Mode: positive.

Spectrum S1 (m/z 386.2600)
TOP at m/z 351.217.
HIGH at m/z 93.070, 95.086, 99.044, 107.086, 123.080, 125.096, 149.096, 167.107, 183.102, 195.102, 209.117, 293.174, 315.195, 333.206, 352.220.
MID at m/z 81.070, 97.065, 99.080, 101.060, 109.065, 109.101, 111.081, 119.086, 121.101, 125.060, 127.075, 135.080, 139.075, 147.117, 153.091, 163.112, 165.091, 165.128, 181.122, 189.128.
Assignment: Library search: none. No confident formula. Fragments with one fitting formula: 147.117 C11H15+, 121.101 C9H13+, 119.086 C9H11+, 109.101 C8H13+, 107.086 C8H11+, 95.086 C7H11+, 93.070 C7H9+, 81.070 C6H9+. tR 2.9 min.

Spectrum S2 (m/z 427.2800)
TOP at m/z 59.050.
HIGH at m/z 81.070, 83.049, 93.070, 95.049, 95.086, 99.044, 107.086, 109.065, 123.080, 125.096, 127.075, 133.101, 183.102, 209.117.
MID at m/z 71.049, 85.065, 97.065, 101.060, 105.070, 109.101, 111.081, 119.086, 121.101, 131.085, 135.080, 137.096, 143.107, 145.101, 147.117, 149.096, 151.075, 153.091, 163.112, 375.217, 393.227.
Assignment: Ion formula probably C22H39N2O6+. A better scan would help confirm this. tR 2.9 min.
Fragment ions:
- m/z 59.050 C3H7O+
- m/z 71.049 C4H7O+
- m/z 81.070 C6H9+
- m/z 83.049 C5H7O+
- m/z 85.065 C5H9O+
- m/z 93.070 C7H9+
- m/z 95.049 C6H7O+
- m/z 95.086 C7H11+
- m/z 97.065 C6H9O+
- m/z 99.044 C5H7O2+
- m/z 101.060 C5H9O2+
- m/z 105.070 C8H9+
- m/z 107.086 C8H11+
- m/z 109.065 C7H9O+
- m/z 109.101 C8H13+
- m/z 111.081 C7H11O+
- m/z 119.086 C9H11+
- m/z 121.101 C9H13+
- m/z 123.080 C8H11O+
- m/z 125.096 C8H13O+
- m/z 127.075 C7H11O2+
- m/z 131.085 C10H11+
- m/z 133.101 C10H13+
- m/z 135.080 C9H11O+
- m/z 137.096 C9H13O+
- m/z 143.107 C8H15O2+
- m/z 145.101 C11H13+
- m/z 147.117 C11H15+
- m/z 149.096 C10H13O+
- m/z 151.075 C9H11O2+
- m/z 153.091 C9H13O2+
- m/z 163.112 C11H15O+
- m/z 183.102 C10H15O3+
- m/z 209.117 C12H17O3+

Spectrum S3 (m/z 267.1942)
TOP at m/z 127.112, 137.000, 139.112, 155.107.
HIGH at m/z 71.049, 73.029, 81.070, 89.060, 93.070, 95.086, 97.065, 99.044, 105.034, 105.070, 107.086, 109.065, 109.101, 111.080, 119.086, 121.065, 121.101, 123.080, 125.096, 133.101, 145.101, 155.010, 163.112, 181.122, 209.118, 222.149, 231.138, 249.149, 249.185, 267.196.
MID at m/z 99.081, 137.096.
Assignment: Ion C16H27O3+, likely [M+H]+ of C16H26O3; structure open. tR 2.9 min.
Fragment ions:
- m/z 71.049 C4H7O+
- m/z 73.029 C3H5O2+
- m/z 81.070 C6H9+
- m/z 93.070 C7H9+
- m/z 95.086 C7H11+
- m/z 97.065 C6H9O+
- m/z 99.044 C5H7O2+
- m/z 99.081 C6H11O+
- m/z 105.034 C7H5O+
- m/z 105.070 C8H9+
- m/z 107.086 C8H11+
- m/z 109.065 C7H9O+
- m/z 109.101 C8H13+
- m/z 111.080 C7H11O+
- m/z 119.086 C9H11+
- m/z 121.065 C8H9O+
- m/z 121.101 C9H13+
- m/z 123.080 C8H11O+
- m/z 125.096 C8H13O+
- m/z 127.112 C8H15O+
- m/z 133.101 C10H13+
- m/z 137.096 C9H13O+
- m/z 139.112 C9H15O+
- m/z 145.101 C11H13+
- m/z 155.107 C9H15O2+
- m/z 163.112 C11H15O+
- m/z 181.122 C11H17O2+ (C5H10O lost)
- m/z 209.118 C12H17O3+ (C4H10 lost)
- m/z 249.185 C16H25O2+ (H2O lost)
- m/z 267.196 C16H27O3+ precursor

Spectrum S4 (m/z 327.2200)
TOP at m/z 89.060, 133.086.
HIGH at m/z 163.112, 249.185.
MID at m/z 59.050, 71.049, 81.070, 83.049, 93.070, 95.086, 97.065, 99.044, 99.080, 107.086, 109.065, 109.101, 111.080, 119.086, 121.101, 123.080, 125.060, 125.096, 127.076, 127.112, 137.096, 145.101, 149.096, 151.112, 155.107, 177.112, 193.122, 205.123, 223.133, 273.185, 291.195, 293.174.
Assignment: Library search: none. No confident formula. Fragments with one fitting formula: 121.101 C9H13+, 119.086 C9H11+, 109.101 C8H13+, 107.086 C8H11+, 95.086 C7H11+, 93.070 C7H9+, 89.060 C4H9O2+, 81.070 C6H9+, 59.050 C3H7O+. Often a marker: 89.060 (polyethylene glycol unit); isomers are possible. tR 2.9 min.

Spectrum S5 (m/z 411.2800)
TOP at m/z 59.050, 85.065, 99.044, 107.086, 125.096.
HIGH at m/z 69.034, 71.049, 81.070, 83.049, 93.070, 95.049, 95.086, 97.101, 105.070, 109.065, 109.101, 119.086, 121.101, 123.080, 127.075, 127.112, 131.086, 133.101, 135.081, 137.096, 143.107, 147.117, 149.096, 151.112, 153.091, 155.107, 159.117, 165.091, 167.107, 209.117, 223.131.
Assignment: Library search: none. No confident formula. Fragments with one fitting formula: 159.117 C12H15+, 147.117 C11H15+, 133.101 C10H13+, 131.086 C10H11+, 121.101 C9H13+, 119.086 C9H11+, 109.101 C8H13+, 107.086 C8H11+, 105.070 C8H9+, 97.101 C7H13+, 95.086 C7H11+, 93.070 C7H9+, 81.070 C6H9+, 59.050 C3H7O+. tR 2.9 min.

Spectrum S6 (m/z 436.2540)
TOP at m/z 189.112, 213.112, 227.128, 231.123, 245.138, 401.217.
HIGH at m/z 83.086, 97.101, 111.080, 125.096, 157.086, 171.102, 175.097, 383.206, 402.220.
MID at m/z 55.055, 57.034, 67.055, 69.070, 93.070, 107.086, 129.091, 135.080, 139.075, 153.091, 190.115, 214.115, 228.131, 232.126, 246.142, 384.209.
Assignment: Ion formula probably C20H38NO9+. tR 2.9 min.
Fragment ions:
- m/z 55.055 C4H7+
- m/z 57.034 C3H5O+
- m/z 67.055 C5H7+
- m/z 69.070 C5H9+
- m/z 83.086 C6H11+
- m/z 93.070 C7H9+
- m/z 97.101 C7H13+
- m/z 107.086 C8H11+
- m/z 111.080 C7H11O+
- m/z 125.096 C8H13O+
- m/z 129.091 C7H13O2+
- m/z 135.080 C9H11O+
- m/z 139.075 C8H11O2+
- m/z 153.091 C9H13O2+
- m/z 157.086 C8H13O3+
- m/z 171.102 C9H15O3+
- m/z 175.097 C8H15O4+
- m/z 189.112 C9H17O4+
- m/z 213.112 C11H17O4+
- m/z 227.128 C12H19O4+
- m/z 231.123 C11H19O5+
- m/z 245.138 C12H21O5+
- m/z 383.206 C20H31O7+ (2 H2O + NH3 lost)
- m/z 401.217 C20H33O8+ (H2O + NH3 lost)

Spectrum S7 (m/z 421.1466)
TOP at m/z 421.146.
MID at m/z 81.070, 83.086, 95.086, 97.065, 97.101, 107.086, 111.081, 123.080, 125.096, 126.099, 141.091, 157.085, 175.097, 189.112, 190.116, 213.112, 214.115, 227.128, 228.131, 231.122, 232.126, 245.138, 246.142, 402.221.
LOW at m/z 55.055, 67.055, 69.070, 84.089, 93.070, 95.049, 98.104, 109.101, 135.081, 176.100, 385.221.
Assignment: Ion formula probably C19H26NaO9+. Another ion of the same compound would help confirm this. tR 2.9 min.
Fragment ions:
- m/z 55.055 C4H7+
- m/z 67.055 C5H7+
- m/z 69.070 C5H9+
- m/z 81.070 C6H9+
- m/z 83.086 C6H11+
- m/z 93.070 C7H9+
- m/z 95.049 C6H7O+
- m/z 95.086 C7H11+
- m/z 97.065 C6H9O+
- m/z 97.101 C7H13+
- m/z 107.086 C8H11+
- m/z 109.101 C8H13+
- m/z 111.081 C7H11O+
- m/z 123.080 C8H11O+
- m/z 125.096 C8H13O+
- m/z 135.081 C9H11O+
- m/z 141.091 C8H13O2+
- m/z 157.085 C8H13O3+
- m/z 175.097 C8H15O4+
- m/z 189.112 C9H17O4+
- m/z 213.112 C11H17O4+
- m/z 227.128 C12H19O4+
- m/z 231.122 C11H19O5+
- m/z 232.126 C18H16+•
- m/z 245.138 C12H21O5+
- m/z 421.146 C19H26NaO9+ precursor

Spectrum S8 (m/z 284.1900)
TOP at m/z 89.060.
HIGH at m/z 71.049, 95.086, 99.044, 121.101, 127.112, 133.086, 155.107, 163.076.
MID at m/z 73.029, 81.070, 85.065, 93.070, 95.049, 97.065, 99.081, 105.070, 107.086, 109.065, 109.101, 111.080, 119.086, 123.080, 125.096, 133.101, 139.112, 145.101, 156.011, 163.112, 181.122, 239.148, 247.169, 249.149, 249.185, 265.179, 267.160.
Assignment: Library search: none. No confident formula. Fragments with one fitting formula: 133.101 C10H13+, 121.101 C9H13+, 119.086 C9H11+, 109.101 C8H13+, 107.086 C8H11+, 105.070 C8H9+, 95.086 C7H11+, 93.070 C7H9+, 81.070 C6H9+, 73.029 C3H5O2+. tR 2.9 min.

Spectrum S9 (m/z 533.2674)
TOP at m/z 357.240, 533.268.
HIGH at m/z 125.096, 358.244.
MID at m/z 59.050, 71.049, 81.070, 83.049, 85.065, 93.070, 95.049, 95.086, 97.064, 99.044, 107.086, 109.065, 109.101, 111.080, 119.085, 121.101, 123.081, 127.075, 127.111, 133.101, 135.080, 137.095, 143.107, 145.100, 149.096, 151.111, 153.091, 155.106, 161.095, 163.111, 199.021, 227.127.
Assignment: Ion formula probably C27H42NaO9+. tR 2.9 min.
Fragment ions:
- m/z 59.050 C3H7O+
- m/z 71.049 C4H7O+
- m/z 81.070 C6H9+
- m/z 83.049 C5H7O+
- m/z 85.065 C5H9O+
- m/z 93.070 C7H9+
- m/z 95.049 C6H7O+
- m/z 95.086 C7H11+
- m/z 97.064 C6H9O+
- m/z 99.044 C5H7O2+
- m/z 107.086 C8H11+
- m/z 109.065 C7H9O+
- m/z 109.101 C8H13+
- m/z 111.080 C7H11O+
- m/z 119.085 C9H11+
- m/z 121.101 C9H13+
- m/z 123.081 C8H11O+
- m/z 125.096 C8H13O+
- m/z 127.075 C7H11O2+
- m/z 127.111 C8H15O+
- m/z 133.101 C10H13+
- m/z 135.080 C9H11O+
- m/z 137.095 C9H13O+
- m/z 143.107 C8H15O2+
- m/z 145.100 C11H13+
- m/z 149.096 C10H13O+
- m/z 151.111 C10H15O+
- m/z 153.091 C9H13O2+
- m/z 155.106 C9H15O2+
- m/z 161.095 C11H13O+
- m/z 163.111 C11H15O+
- m/z 199.021 C6H8NaO6+
- m/z 357.240 C21H34NaO3+
- m/z 533.268 C27H42NaO9+ precursor

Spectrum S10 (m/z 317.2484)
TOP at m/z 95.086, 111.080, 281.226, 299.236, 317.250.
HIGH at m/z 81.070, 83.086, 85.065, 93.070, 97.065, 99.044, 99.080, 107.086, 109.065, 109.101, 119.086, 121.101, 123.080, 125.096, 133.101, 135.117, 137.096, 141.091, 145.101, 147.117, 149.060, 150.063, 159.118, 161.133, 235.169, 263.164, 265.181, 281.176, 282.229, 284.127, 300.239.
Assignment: Ion C21H33O2+, likely [M+H]+ of C21H32O2; structure open. tR 2.9 min.
Chance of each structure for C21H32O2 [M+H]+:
- 50% 5beta-pregnan-3,20-dione, CC(=O)C1CCC2C3CCC4CC(=O)CCC4(C)C3CCC12C
- 5% CC12CCC(O)CC1CCC1C2CCC23CCC(=O)C2CCC13
- 4% Aglawone, CC=C1C(=O)CC2C3CCC4CC(O)CCC4(C)C3CCC12C
- 4% Cyclopregnol, CC(=O)C1CCC2C3CC(O)C45CC4CCC5(C)C3CCC12C
- 3% C=CC1CCC2C3CC=C4CC(O)C(O)CC4(C)C3CCC12C
- 34% none of these
Fragment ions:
- m/z 81.070 C6H9+
- m/z 83.086 C6H11+
- m/z 85.065 C5H9O+
- m/z 93.070 C7H9+
- m/z 95.086 C7H11+
- m/z 97.065 C6H9O+
- m/z 99.044 C5H7O2+
- m/z 99.080 C6H11O+
- m/z 107.086 C8H11+
- m/z 109.065 C7H9O+
- m/z 109.101 C8H13+
- m/z 111.080 C7H11O+
- m/z 119.086 C9H11+
- m/z 121.101 C9H13+
- m/z 123.080 C8H11O+
- m/z 125.096 C8H13O+
- m/z 133.101 C10H13+
- m/z 135.117 C10H15+
- m/z 137.096 C9H13O+
- m/z 141.091 C8H13O2+
- m/z 145.101 C11H13+
- m/z 147.117 C11H15+
- m/z 149.060 C9H9O2+
- m/z 159.118 C12H15+
- m/z 161.133 C12H17+
- m/z 235.169 C15H23O2+ (C6H10 lost)
- m/z 281.226 C21H29+ (2 H2O lost)
- m/z 299.236 C21H31O+ (H2O lost)
- m/z 317.250 C21H33O2+ precursor

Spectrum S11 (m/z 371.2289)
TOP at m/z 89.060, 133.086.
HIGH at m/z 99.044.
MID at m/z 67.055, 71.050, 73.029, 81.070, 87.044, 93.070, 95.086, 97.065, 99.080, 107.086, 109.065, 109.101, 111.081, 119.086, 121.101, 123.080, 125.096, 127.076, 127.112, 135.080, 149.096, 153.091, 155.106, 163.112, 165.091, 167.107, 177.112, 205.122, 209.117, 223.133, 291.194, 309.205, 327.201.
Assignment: [M+H]+ of C16H34O9; probably Octaethylene glycol, OCCOCCOCCOCCOCCOCCOCCOCCO or a near isomer. tR 2.9 min.
Chance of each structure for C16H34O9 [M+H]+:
- 49% Octaethylene glycol, OCCOCCOCCOCCOCCOCCOCCOCCO
- 51% none of these
Fragment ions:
- m/z 67.055 C5H7+
- m/z 71.050 C4H7O+
- m/z 73.029 C3H5O2+
- m/z 81.070 C6H9+
- m/z 87.044 C4H7O2+
- m/z 89.060 C4H9O2+
- m/z 93.070 C7H9+
- m/z 95.086 C7H11+
- m/z 97.065 C6H9O+
- m/z 99.044 C5H7O2+
- m/z 99.080 C6H11O+
- m/z 107.086 C8H11+
- m/z 109.065 C7H9O+
- m/z 109.101 C8H13+
- m/z 111.081 C7H11O+
- m/z 119.086 C9H11+
- m/z 121.101 C9H13+
- m/z 123.080 C8H11O+
- m/z 125.096 C8H13O+
- m/z 127.076 C7H11O2+
- m/z 127.112 C8H15O+
- m/z 133.086 C6H13O3+
- m/z 135.080 C9H11O+
- m/z 149.096 C10H13O+
- m/z 153.091 C9H13O2+
- m/z 155.106 C9H15O2+
- m/z 163.112 C11H15O+
- m/z 165.091 C10H13O2+
- m/z 167.107 C10H15O2+
- m/z 177.112 C8H17O4+
- m/z 223.133 C13H19O3+
- m/z 327.201 C14H31O8+ (C2H4O lost)

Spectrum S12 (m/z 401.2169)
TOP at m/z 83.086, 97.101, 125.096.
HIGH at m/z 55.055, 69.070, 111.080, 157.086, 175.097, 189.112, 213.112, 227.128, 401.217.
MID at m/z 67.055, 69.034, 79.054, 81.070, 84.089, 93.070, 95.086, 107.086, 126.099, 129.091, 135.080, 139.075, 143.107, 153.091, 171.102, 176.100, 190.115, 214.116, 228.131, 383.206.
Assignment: Ion formula probably C20H33O8+. tR 2.9 min.
Fragment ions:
- m/z 55.055 C4H7+
- m/z 67.055 C5H7+
- m/z 69.034 C4H5O+
- m/z 69.070 C5H9+
- m/z 79.054 C6H7+
- m/z 81.070 C6H9+
- m/z 83.086 C6H11+
- m/z 93.070 C7H9+
- m/z 95.086 C7H11+
- m/z 97.101 C7H13+
- m/z 107.086 C8H11+
- m/z 111.080 C7H11O+
- m/z 125.096 C8H13O+
- m/z 129.091 C7H13O2+
- m/z 135.080 C9H11O+
- m/z 139.075 C8H11O2+
- m/z 143.107 C8H15O2+
- m/z 153.091 C9H13O2+
- m/z 157.086 C8H13O3+
- m/z 171.102 C9H15O3+
- m/z 175.097 C8H15O4+
- m/z 189.112 C9H17O4+
- m/z 213.112 C11H17O4+
- m/z 227.128 C12H19O4+
- m/z 383.206 C20H31O7+ (H2O lost)
- m/z 401.217 C20H33O8+ precursor

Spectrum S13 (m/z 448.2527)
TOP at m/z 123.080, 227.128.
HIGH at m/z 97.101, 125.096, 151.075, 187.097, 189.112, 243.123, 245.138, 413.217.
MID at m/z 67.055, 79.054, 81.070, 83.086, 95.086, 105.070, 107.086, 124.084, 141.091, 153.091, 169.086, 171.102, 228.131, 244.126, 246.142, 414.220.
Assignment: Ion formula probably C21H38NO9+. tR 2.9 min.
Fragment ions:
- m/z 67.055 C5H7+
- m/z 79.054 C6H7+
- m/z 81.070 C6H9+
- m/z 83.086 C6H11+
- m/z 95.086 C7H11+
- m/z 97.101 C7H13+
- m/z 105.070 C8H9+
- m/z 107.086 C8H11+
- m/z 123.080 C8H11O+
- m/z 125.096 C8H13O+
- m/z 141.091 C8H13O2+
- m/z 151.075 C9H11O2+
- m/z 153.091 C9H13O2+
- m/z 169.086 C9H13O3+
- m/z 171.102 C9H15O3+
- m/z 187.097 C9H15O4+
- m/z 189.112 C9H17O4+
- m/z 227.128 C12H19O4+
- m/z 243.123 C12H19O5+
- m/z 245.138 C12H21O5+
- m/z 413.217 C21H33O8+ (H2O + NH3 lost)

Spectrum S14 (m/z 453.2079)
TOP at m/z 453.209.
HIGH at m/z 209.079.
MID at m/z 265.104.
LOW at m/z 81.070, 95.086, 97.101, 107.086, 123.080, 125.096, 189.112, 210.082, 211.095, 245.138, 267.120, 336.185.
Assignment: Ion C21H34NaO9+, likely [M+Na]+ of C21H34O9; structure open. tR 2.9 min.
Fragment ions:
- m/z 81.070 C6H9+
- m/z 95.086 C7H11+
- m/z 97.101 C7H13+
- m/z 107.086 C8H11+
- m/z 123.080 C8H11O+
- m/z 125.096 C8H13O+
- m/z 189.112 C9H17O4+
- m/z 209.079 C9H14NaO4+
- m/z 211.095 C9H16NaO4+
- m/z 245.138 C12H21O5+
- m/z 265.104 C12H18NaO5+
- m/z 267.120 C12H20NaO5+
- m/z 453.209 C21H34NaO9+ precursor

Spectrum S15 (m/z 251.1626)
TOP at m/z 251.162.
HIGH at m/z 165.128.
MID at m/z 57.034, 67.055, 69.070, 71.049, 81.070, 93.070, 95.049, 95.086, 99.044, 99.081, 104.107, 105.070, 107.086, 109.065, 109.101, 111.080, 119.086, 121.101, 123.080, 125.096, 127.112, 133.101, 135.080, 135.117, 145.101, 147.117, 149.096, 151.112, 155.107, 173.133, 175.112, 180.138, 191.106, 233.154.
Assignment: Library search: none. No confident formula. Fragments with one fitting formula: 173.133 C13H17+, 147.117 C11H15+, 145.101 C11H13+, 135.117 C10H15+, 133.101 C10H13+, 121.101 C9H13+, 119.086 C9H11+, 109.101 C8H13+, 107.086 C8H11+, 105.070 C8H9+, 104.107 C5H14NO+, 95.086 C7H11+, 93.070 C7H9+, 81.070 C6H9+, 69.070 C5H9+, 67.055 C5H7+, 57.034 C3H5O+. Often a marker: 104.107 (choline); isomers are possible. tR 2.9 min.

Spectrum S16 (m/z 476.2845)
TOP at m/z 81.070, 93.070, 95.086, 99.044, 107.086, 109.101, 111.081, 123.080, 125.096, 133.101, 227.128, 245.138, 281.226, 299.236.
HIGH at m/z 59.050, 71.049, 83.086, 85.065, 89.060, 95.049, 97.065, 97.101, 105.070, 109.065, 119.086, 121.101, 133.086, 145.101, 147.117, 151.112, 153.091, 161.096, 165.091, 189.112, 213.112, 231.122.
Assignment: Ion C23H42NO9+, likely [M+NH4]+ of C23H38O9; structure open. tR 2.9 min.
Fragment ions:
- m/z 59.050 C3H7O+
- m/z 71.049 C4H7O+
- m/z 81.070 C6H9+
- m/z 83.086 C6H11+
- m/z 85.065 C5H9O+
- m/z 89.060 C4H9O2+
- m/z 93.070 C7H9+
- m/z 95.049 C6H7O+
- m/z 95.086 C7H11+
- m/z 97.065 C6H9O+
- m/z 97.101 C7H13+
- m/z 99.044 C5H7O2+
- m/z 105.070 C8H9+
- m/z 107.086 C8H11+
- m/z 109.065 C7H9O+
- m/z 109.101 C8H13+
- m/z 111.081 C7H11O+
- m/z 119.086 C9H11+
- m/z 121.101 C9H13+
- m/z 123.080 C8H11O+
- m/z 125.096 C8H13O+
- m/z 133.086 C6H13O3+
- m/z 133.101 C10H13+
- m/z 145.101 C11H13+
- m/z 147.117 C11H15+
- m/z 151.112 C10H15O+
- m/z 153.091 C9H13O2+
- m/z 161.096 C11H13O+
- m/z 165.091 C10H13O2+
- m/z 189.112 C9H17O4+
- m/z 213.112 C11H17O4+
- m/z 227.128 C12H19O4+
- m/z 231.122 C11H19O5+
- m/z 245.138 C12H21O5+
- m/z 281.226 C21H29+
- m/z 299.236 C21H31O+

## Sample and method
Source: Homo sapiens
MS platform: Q Exactive
Extract: ethanol-water (9:1)
Time: day 2
Method: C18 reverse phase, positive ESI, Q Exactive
Tags: SEED, untargeted metabolomics, fecal
